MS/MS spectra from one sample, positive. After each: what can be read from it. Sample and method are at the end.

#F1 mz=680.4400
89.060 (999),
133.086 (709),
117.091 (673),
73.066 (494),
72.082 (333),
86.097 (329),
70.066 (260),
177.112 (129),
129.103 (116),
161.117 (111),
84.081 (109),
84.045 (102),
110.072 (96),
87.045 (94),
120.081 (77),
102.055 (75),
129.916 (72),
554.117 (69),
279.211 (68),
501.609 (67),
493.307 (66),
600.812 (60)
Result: Best ion formula, uncertain: C30H66NO15+. Elutes at 523 s.
Peak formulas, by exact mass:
- 279.211: C21H27+
- 177.112: C8H17O4+
- 133.086: C6H13O3+
- 117.091: C6H13O2+
- 89.060: C4H9O2+
- 87.045: C4H7O2+
- 73.066: C4H9O+

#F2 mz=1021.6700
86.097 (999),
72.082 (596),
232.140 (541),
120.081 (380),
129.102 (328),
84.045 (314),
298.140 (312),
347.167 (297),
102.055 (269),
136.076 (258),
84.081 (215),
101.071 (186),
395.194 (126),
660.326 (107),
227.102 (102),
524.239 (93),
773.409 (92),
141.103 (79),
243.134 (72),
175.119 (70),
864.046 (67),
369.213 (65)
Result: Fragments with one fitting formula: 120.081 C8H10N+, 102.055 C4H8NO2+, 101.071 C4H9N2O+, 86.097 C5H12N+, 84.081 C5H10N+, 84.045 C4H6NO+, 72.082 C4H10N+. Possible markers: 120.081 (phenylalanine immonium), 86.097 (leucine or isoleucine immonium), 84.081 (lysine or pipecolate immonium). Elutes at 523 s.

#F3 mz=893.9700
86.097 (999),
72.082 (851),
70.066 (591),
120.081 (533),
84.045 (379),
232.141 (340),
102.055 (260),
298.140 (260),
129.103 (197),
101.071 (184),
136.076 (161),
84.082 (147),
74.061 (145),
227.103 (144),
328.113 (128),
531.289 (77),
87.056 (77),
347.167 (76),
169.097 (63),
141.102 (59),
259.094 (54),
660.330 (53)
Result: Fragments with one fitting formula: 120.081 C8H10N+, 102.055 C4H8NO2+, 101.071 C4H9N2O+, 87.056 C3H7N2O+, 86.097 C5H12N+, 84.082 C5H10N+, 84.045 C4H6NO+, 74.061 C3H8NO+, 72.082 C4H10N+, 70.066 C4H8N+. Possible markers: 120.081 (phenylalanine immonium), 86.097 (leucine or isoleucine immonium), 84.045 (glutamate or glutamine fragment). Elutes at 525 s.

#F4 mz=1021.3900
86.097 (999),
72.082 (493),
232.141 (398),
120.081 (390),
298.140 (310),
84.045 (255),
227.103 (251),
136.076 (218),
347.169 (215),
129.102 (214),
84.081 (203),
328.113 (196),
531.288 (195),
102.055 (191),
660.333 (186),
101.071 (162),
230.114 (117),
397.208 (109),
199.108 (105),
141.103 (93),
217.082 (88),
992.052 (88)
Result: Fragments with one fitting formula: 120.081 C8H10N+, 102.055 C4H8NO2+, 101.071 C4H9N2O+, 86.097 C5H12N+, 84.081 C5H10N+, 84.045 C4H6NO+, 72.082 C4H10N+. Possible markers: 120.081 (phenylalanine immonium), 86.097 (leucine or isoleucine immonium), 84.081 (lysine or pipecolate immonium). Elutes at 525 s.

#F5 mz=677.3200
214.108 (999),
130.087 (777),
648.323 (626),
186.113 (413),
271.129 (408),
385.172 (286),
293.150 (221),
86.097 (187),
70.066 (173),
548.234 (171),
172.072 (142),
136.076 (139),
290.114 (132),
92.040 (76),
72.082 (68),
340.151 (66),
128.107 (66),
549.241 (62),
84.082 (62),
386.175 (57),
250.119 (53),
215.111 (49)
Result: Fragments with one fitting formula: 172.072 C6H10N3O3+, 86.097 C5H12N+, 84.082 C5H10N+, 72.082 C4H10N+, 70.066 C4H8N+. Possible markers: 86.097 (leucine or isoleucine immonium), 70.066 (proline immonium). Elutes at 525 s.

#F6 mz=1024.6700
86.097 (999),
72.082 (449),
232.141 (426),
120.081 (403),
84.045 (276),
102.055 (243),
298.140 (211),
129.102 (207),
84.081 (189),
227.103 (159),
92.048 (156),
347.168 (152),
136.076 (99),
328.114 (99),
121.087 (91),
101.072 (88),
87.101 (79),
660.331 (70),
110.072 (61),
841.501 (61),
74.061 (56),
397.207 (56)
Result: Fragments with one fitting formula: 120.081 C8H10N+, 102.055 C4H8NO2+, 101.072 C4H9N2O+, 86.097 C5H12N+, 84.081 C5H10N+, 84.045 C4H6NO+, 74.061 C3H8NO+, 72.082 C4H10N+. Possible markers: 120.081 (phenylalanine immonium), 86.097 (leucine or isoleucine immonium), 84.081 (lysine or pipecolate immonium). Elutes at 526 s.

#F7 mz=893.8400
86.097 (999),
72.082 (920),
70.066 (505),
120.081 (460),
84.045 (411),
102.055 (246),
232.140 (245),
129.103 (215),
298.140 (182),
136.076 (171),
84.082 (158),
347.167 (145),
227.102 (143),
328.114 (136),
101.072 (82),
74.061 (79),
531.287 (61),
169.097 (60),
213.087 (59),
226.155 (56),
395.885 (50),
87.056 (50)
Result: Fragments with one fitting formula: 120.081 C8H10N+, 102.055 C4H8NO2+, 101.072 C4H9N2O+, 87.056 C3H7N2O+, 86.097 C5H12N+, 84.082 C5H10N+, 84.045 C4H6NO+, 74.061 C3H8NO+, 72.082 C4H10N+, 70.066 C4H8N+. Possible markers: 120.081 (phenylalanine immonium), 86.097 (leucine or isoleucine immonium), 84.082 (lysine or pipecolate immonium). Elutes at 526 s.

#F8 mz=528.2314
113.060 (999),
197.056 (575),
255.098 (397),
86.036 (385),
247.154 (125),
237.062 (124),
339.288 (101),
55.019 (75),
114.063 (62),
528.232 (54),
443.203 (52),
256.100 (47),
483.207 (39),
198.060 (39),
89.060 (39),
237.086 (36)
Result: Fragments with one fitting formula: 55.019 C3H3O+. Candidate ion formulas, none certain: C20H39N3O11P+, score 0.18. Elutes at 527 s.

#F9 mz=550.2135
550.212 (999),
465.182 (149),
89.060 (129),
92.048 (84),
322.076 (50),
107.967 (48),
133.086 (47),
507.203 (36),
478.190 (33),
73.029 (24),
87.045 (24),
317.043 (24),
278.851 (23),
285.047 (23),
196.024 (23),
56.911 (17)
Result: Fragments with one fitting formula: 89.060 C4H9O2+, 87.045 C4H7O2+, 73.029 C3H5O2+. Possible markers: 89.060 (polyethylene glycol unit). Elutes at 527 s.

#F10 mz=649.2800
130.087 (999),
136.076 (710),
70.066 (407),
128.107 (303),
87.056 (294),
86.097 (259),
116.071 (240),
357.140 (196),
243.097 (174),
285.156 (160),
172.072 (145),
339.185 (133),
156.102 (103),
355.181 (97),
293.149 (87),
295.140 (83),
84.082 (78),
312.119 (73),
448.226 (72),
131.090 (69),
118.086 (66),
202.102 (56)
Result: Fragments with one fitting formula: 172.072 C6H10N3O3+, 118.086 C5H12NO2+, 116.071 C5H10NO2+, 87.056 C3H7N2O+, 86.097 C5H12N+, 84.082 C5H10N+, 70.066 C4H8N+. Possible markers: 86.097 (leucine or isoleucine immonium), 70.066 (proline immonium). Elutes at 527 s.

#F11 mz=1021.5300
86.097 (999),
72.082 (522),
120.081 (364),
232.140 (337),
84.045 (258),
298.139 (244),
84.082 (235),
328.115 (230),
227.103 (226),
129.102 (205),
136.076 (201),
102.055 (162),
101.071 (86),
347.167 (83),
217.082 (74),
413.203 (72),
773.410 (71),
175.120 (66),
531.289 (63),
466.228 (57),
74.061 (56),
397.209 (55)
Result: Fragments with one fitting formula: 120.081 C8H10N+, 102.055 C4H8NO2+, 101.071 C4H9N2O+, 86.097 C5H12N+, 84.082 C5H10N+, 84.045 C4H6NO+, 74.061 C3H8NO+, 72.082 C4H10N+. Possible markers: 120.081 (phenylalanine immonium), 86.097 (leucine or isoleucine immonium), 84.082 (lysine or pipecolate immonium). Elutes at 528 s.

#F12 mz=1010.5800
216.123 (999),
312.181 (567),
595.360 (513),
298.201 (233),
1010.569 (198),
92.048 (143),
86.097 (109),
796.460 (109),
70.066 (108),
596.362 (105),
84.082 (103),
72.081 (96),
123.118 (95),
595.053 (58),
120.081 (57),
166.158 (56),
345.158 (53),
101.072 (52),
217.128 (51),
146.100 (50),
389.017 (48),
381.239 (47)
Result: Fragments with one fitting formula: 123.118 C9H15+, 120.081 C8H10N+, 101.072 C4H9N2O+, 86.097 C5H12N+, 84.082 C5H10N+, 72.081 C4H10N+, 70.066 C4H8N+. Elutes at 529 s.

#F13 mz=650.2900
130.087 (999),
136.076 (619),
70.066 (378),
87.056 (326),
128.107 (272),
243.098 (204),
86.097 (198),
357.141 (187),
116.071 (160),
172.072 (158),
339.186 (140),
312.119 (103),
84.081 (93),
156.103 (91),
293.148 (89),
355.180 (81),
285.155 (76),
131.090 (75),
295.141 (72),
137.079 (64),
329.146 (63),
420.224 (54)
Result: Fragments with one fitting formula: 172.072 C6H10N3O3+, 156.103 C8H14NO2+, 116.071 C5H10NO2+, 87.056 C3H7N2O+, 86.097 C5H12N+, 84.081 C5H10N+, 70.066 C4H8N+. Possible markers: 86.097 (leucine or isoleucine immonium), 70.066 (proline immonium). Elutes at 529 s.

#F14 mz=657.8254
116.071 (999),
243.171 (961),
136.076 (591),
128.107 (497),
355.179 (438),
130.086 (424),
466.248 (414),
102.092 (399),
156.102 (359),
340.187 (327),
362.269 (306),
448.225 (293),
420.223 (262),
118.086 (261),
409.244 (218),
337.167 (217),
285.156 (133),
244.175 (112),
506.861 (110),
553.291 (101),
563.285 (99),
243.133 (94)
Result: Fragments with one fitting formula: 118.086 C5H12NO2+, 116.071 C5H10NO2+, 102.092 C5H12NO+. Elutes at 530 s.

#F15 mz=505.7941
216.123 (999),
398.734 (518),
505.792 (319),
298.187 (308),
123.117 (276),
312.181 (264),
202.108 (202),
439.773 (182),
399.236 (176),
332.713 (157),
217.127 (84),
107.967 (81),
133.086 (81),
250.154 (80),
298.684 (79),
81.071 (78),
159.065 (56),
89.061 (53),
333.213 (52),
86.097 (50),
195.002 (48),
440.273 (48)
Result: Fragments with one fitting formula: 123.117 C9H15+, 89.061 C4H9O2+, 81.071 C6H9+. Elutes at 531 s.

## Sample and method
Species: Nostoc punctiforme
Mass spectrometer: Q Exactive
Preparation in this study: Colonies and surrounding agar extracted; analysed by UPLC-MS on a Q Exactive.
Run details: strain: ATCC 29133 (PCC 73102); genotype: wild type; extract: colony and surrounding agar
Study: Nostoc punctiforme ATCC 29133
